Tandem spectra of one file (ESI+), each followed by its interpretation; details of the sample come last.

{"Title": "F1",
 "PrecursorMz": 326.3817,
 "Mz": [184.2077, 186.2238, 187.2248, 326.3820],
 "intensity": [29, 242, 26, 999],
 "assignment": ["C12H26N+", "C12H28N+", "", "C22H48N+ precursor"]}
Interpretation: [M]+ of C22H48N; a weak lead is Didecyl-dimethylammonium, CCCCCCCCCC[N+](C)(C)CCCCCCCCCC or something close to it. This scan alone may not settle the call. (p = 0.57). Elutes at 8.0 min.
Possible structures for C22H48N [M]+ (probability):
Didecyl-dimethylammonium, CCCCCCCCCC[N+](C)(C)CCCCCCCCCC 0.57
other 0.43

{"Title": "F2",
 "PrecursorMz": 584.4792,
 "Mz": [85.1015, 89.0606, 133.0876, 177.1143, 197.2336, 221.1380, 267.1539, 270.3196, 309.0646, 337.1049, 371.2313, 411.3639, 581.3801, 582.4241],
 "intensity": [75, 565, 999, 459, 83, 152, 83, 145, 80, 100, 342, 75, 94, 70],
 "assignment": ["C6H13+", "C4H9O2+", "C6H13O3+", "C8H17O4+", "", "C10H21O5+", "", "", "", "", "C16H35O9+", "", "", ""]}
Interpretation: [M+NH4]+ of C30H62O9; a weak lead is CCCCCCCCCCCCCCOCCOCCOCCOCCOCCOCCOCCOCCO or something close to it. This scan alone may not settle the call. (p = 0.51). Elutes at 8.0 min.
Possible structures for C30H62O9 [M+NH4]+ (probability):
CCCCCCCCCCCCCCOCCOCCOCCOCCOCCOCCOCCOCCO 0.51
other 0.49

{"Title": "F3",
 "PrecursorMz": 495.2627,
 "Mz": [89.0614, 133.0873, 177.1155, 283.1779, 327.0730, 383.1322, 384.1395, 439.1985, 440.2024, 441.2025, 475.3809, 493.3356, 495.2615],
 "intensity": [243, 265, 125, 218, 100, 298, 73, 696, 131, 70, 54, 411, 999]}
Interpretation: Tentative composition C30H40O4P+. This scan alone may not settle the call. Elutes at 8.0 min.

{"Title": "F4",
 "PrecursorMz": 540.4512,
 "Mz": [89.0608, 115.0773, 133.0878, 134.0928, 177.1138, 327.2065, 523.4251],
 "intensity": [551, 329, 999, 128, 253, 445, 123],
 "assignment": ["", "C6H11O2+", "", "", "", "", "C28H59O8+ loss of NH3"]}
Interpretation: [M+NH4]+ of C28H58O8; a weak lead is CCCCCCCCCCCCCCOCCOCCOCCOCCOCCOCCOCCO or something close to it. Likely class: Organooxygen compounds. (p = 0.59). Elutes at 8.0 min.
Possible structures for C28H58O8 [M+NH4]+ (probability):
CCCCCCCCCCCCCCOCCOCCOCCOCCOCCOCCOCCO 0.59
other 0.41

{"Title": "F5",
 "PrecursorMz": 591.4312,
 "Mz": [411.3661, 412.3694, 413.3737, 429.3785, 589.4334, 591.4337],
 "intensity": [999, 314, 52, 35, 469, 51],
 "assignment": ["C29H47O+", "", "", "", "", "C35H59O7+ precursor"]}
Interpretation: C35H59O7+; most likely C35H58O7 as [M+H]+. No structure assigned. This scan alone may not settle the call. (p = 0.84). Elutes at 8.0 min.
Possible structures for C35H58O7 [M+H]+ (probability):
CCC(CCC(C)C1CCC2C3C(=O)C=C4CC(OC5OC(CO)C(O)C(O)C5O)CCC4(C)C3CCC12C)C(C)C 0.38
other 0.62

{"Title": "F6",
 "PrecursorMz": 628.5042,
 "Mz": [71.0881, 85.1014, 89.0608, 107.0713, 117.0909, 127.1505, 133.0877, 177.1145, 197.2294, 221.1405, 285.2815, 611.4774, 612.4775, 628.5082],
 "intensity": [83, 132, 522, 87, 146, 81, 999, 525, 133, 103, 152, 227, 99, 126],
 "assignment": ["", "C6H13+", "C4H9O2+", "C4H11O3+", "C6H13O2+", "", "C6H13O3+", "", "", "C10H21O5+", "C18H37O2+", "C32H67O10+ loss of NH3", "", ""]}
Interpretation: Tentative composition C32H70NO10+. This scan alone may not settle the call. (p = 0.70). Elutes at 8.1 min.

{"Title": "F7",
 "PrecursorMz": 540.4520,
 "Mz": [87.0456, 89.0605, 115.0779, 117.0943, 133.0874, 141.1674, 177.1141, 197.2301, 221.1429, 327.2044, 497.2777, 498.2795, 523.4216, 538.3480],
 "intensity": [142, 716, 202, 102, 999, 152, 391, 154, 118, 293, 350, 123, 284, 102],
 "assignment": ["C4H7O2+", "", "", "", "", "", "", "", "", "C14H31O8+", "", "", "C28H59O8+ loss of NH3", ""]}
Interpretation: [M+NH4]+ of C28H58O8; a weak lead is CCCCCCCCCCCCCCOCCOCCOCCOCCOCCOCCOCCO or something close to it. This scan alone may not settle the call. (p = 0.52). Elutes at 8.1 min.
Possible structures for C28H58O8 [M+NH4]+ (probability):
CCCCCCCCCCCCCCOCCOCCOCCOCCOCCOCCOCCO 0.52
other 0.48

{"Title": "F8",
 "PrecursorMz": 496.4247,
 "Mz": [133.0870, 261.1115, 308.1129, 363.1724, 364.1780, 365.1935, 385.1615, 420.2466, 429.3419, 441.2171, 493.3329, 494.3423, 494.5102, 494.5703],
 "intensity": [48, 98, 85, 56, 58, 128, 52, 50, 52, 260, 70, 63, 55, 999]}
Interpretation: Tentative composition C26H58NO7+. This scan alone may not settle the call. Much of the strong signal is not assigned to this ion. Elutes at 8.2 min.

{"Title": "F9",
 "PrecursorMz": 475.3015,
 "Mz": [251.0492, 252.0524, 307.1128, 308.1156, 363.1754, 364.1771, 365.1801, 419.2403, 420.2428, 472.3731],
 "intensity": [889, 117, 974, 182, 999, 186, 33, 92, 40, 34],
 "assignment": ["", "", "C16H20O4P+", "", "C20H28O4P+", "", "", "C24H36O4P+ loss of C4H8", "", ""]}
Interpretation: C28H44O4P+; most likely C28H43O4P as [M+H]+. No structure assigned. Likely class: Organic phosphoric acids and derivatives. (p = 0.90). Elutes at 8.2 min.
Possible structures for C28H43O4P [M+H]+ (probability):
bis(2,4-ditert-butylphenyl) hydrogen phosphate, CC(C)(C)c1ccc(OP(=O)(O)Oc2ccc(C(C)(C)C)cc2C(C)(C)C)c(C(C)(C)C)c1 0.30
bis(2,6-ditert-butylphenyl) hydrogen phosphate, CC(C)(C)c1cccc(C(C)(C)C)c1OP(=O)(O)Oc1c(C(C)(C)C)cccc1C(C)(C)C 0.07
CC(C)(C)CC(C)(C)c1ccc(OP(=O)(O)Oc2ccc(C(C)(C)CC(C)(C)C)cc2)cc1 0.04
bis(3,5-ditert-butylphenyl) hydrogen phosphate, CC(C)(C)c1cc(OP(=O)(O)Oc2cc(C(C)(C)C)cc(C(C)(C)C)c2)cc(C(C)(C)C)c1 0.03
other 0.56

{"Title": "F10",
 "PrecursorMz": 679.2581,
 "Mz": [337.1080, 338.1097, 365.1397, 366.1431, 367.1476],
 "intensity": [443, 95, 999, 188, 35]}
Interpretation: Ranked ion formulas (unconfirmed): C33H43O15+ 0.28; C31H44NaO15+ 0.09. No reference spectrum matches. Elutes at 8.2 min.

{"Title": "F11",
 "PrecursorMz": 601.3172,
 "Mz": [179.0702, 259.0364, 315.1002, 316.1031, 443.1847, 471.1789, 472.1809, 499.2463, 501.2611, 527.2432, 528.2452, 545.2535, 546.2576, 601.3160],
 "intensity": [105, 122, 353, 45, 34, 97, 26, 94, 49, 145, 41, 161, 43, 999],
 "assignment": ["", "", "", "", "", "C20H33NaO9P+", "", "", "", "C24H41NaO9P+ loss of C4H10O", "", "C24H43NaO10P+ loss of C4H8", "", "C28H51NaO10P+ precursor"]}
Interpretation: C28H51NaO10P+; most likely C28H51O10P as [M+Na]+. No structure assigned. This scan alone may not settle the call. (p = 0.76). Elutes at 8.2 min.

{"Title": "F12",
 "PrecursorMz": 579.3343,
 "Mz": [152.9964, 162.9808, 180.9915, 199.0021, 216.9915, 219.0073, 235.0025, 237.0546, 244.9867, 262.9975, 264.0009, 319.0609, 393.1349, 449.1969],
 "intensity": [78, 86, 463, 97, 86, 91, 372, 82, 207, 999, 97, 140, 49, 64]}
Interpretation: Tentative composition C28H52O10P+. This scan alone may not settle the call. Elutes at 8.3 min.

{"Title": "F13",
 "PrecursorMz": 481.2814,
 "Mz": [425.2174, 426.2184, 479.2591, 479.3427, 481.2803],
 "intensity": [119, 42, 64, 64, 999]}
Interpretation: Tentative composition C32H37N2O2+. This scan alone may not settle the call. Elutes at 8.3 min.

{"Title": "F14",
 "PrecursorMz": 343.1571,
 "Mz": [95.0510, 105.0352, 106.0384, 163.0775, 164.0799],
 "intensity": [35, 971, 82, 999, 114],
 "assignment": ["", "C7H5O+", "", "C10H11O2+", ""]}
Interpretation: Tentatively Di(propylene glycol) dibenzoate, CC(COCC(C)OC(=O)c1ccccc1)OC(=O)c1ccccc1 (C20H22O5, [M+H]+). Likely class: Benzene and substituted derivatives. (p = 0.61). Elutes at 8.3 min.
Possible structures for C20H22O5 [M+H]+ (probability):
Di(propylene glycol) dibenzoate, CC(COCC(C)OC(=O)c1ccccc1)OC(=O)c1ccccc1 0.61
2-(2-benzoyloxypropoxy)propyl benzoate, CC(COC(=O)c1ccccc1)OCC(C)OC(=O)c1ccccc1 0.11
3-(3-benzoyloxypropoxy)propyl benzoate, O=C(OCCCOCCCOC(=O)c1ccccc1)c1ccccc1 0.10
2-(1-benzoyloxypropan-2-yloxy)propyl benzoate, CC(COC(=O)c1ccccc1)OC(C)COC(=O)c1ccccc1 0.09
other 0.09

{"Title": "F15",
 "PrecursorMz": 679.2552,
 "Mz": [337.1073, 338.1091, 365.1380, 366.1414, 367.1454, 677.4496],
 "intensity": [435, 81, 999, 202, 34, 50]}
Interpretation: Ranked ion formulas (unconfirmed): C40H39O10+ 0.17. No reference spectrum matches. Elutes at 8.7 min.

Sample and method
Species: Homo sapiens
Instrument: maXis
Preparation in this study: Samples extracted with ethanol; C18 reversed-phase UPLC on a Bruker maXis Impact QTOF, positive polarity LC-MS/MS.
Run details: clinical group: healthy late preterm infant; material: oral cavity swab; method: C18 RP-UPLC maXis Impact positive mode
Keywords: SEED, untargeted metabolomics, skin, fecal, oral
